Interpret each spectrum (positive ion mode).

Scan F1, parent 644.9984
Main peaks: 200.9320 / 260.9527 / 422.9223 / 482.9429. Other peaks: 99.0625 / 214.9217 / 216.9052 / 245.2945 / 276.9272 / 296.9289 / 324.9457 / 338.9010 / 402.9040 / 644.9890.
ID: Likely inorganic or metal-containing ion. (p = 0.65). Eluted at 1.5 min.

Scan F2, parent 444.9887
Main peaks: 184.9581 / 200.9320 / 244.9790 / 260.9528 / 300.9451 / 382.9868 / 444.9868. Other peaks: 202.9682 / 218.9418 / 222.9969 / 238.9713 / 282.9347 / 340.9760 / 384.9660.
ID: Likely inorganic or metal-containing ion. (p = 0.65). Eluted at 1.5 min.

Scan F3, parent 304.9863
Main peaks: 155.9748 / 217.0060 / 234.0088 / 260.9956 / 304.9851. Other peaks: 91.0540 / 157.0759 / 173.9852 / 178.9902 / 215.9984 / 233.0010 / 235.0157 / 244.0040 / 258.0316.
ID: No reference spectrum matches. No formula scored well. Losses from the precursor: CO2 to 260.9956. Small ions: 91.0540 C7H7+. Eluted at 1.5 min.

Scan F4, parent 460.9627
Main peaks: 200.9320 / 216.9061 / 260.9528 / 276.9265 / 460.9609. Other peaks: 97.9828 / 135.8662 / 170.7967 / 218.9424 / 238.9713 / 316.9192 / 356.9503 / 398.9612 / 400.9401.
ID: Likely inorganic or metal-containing ion. (p = 0.65). Eluted at 1.5 min.

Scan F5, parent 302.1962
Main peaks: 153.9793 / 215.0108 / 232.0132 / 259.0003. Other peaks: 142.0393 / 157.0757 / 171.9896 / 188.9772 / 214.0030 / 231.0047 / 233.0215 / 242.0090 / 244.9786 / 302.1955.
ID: Best ion formula, uncertain: C15H28NO5+. This scan alone may not settle the call. Much of the strong signal is not assigned to this ion. Eluted at 1.5 min.

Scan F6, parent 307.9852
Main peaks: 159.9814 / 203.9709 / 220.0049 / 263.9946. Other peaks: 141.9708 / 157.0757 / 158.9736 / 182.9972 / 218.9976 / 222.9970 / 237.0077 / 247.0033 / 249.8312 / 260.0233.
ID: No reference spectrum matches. No formula scored well. Losses from the precursor: CO2 to 263.9946. Eluted at 1.5 min.

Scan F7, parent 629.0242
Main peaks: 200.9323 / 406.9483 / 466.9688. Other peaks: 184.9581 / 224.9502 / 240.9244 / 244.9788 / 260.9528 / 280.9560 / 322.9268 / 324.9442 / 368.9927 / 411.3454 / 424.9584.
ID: Likely inorganic or metal-containing ion. (p = 0.65). Eluted at 1.5 min.

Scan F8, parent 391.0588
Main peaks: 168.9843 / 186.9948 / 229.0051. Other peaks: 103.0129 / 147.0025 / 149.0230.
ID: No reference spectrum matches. No formula scored well. Losses from the precursor: C6H10O5 to 229.0051. Small ions: 149.0230 C8H5O3+. Eluted at 1.5 min.

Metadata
Instrument: Thermo Fusion
Material: metabolite standards
Method: positive ion mode
Run type: standard
Project: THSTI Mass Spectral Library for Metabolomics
